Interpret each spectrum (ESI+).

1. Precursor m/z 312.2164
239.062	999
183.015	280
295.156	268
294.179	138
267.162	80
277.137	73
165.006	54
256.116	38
Ion formula C17H30NO4+; adduct and structure open. This scan alone may not settle the call. Much of the strong signal is not assigned to this ion. RT 624 s.

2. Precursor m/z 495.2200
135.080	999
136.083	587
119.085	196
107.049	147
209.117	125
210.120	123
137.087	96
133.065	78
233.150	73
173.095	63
By mass alone: 119.085 C9H11+, 107.049 C7H7O+. RT 618 s.

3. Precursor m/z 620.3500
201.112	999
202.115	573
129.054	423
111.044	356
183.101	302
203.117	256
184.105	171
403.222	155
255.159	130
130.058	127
By mass alone: 111.044 C6H7O2+. RT 633 s.

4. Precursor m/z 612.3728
121.065	999	C8H9O+
133.086	898	C6H13O3+
105.070	771	C8H9+
269.153	353	C18H21O2+
165.091	218	C10H13O2+
147.080	186	C10H11O+
177.112	163	C8H17O4+
131.085	135	C10H11+
149.096	104	C10H13O+
223.111	103	C16H15O+
Ion C32H54NO10+, likely [M+NH4]+ of C32H50O10; structure open. Estimated probability 0.86. RT 625 s.
Possible structures for C32H50O10 [M+NH4]+ (probability): CC(c1ccccc1)c1ccc(OCCOCCOCCOCCOCCOCCOCCOCCOCCO)cc1 (in silico) 0.09; OCCOCCOCCOCCOCCOCCOCCOCCOCCOc1ccccc1CCc1ccccc1 (in silico) 0.03; something else 0.88

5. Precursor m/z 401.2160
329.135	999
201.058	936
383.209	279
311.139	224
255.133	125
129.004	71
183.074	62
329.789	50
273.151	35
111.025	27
Ion formula C20H33O8+; adduct and structure open. This scan alone may not settle the call. Much of the strong signal is not assigned to this ion. RT 637 s.

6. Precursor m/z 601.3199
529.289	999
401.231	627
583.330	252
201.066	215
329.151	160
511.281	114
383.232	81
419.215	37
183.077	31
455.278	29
Ion formula C30H49O12+; adduct and structure open. This scan alone may not settle the call. Much of the strong signal is not assigned to this ion. RT 633 s.

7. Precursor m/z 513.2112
513.211	999	C28H33O9+ (precursor)
427.138	611	C23H23O8+ loss of C5H10O
193.049	546	C10H9O4+
149.023	291	C8H5O3+
217.086	260	C13H13O3+
341.065	259	C18H13O7+
359.076	226	C18H15O8+
199.075	76	C13H11O2+
261.112	73	C15H17O4+
235.096	71	C13H15O4+
Ion formula probably C28H33O9+. Estimated probability 0.56. RT 618 s.

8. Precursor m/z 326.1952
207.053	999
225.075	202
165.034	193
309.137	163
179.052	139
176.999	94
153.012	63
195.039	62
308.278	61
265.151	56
Ion formula C17H28NO5+; adduct and structure open. This scan alone may not settle the call. Much of the strong signal is not assigned to this ion. RT 612 s.

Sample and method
Organism: Homo sapiens
Instrument: LTQ Orbitrap Velos
Preparation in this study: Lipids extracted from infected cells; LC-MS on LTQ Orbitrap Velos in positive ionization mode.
This injection: method: lipidomics, positive ionization, LTQ Orbitrap Velos; treatment: icSARS-CoV delta ORF6 mutant infection; strain: 2B4; dose: MOI 5; material: cells; time: 48 h post-infection
Title: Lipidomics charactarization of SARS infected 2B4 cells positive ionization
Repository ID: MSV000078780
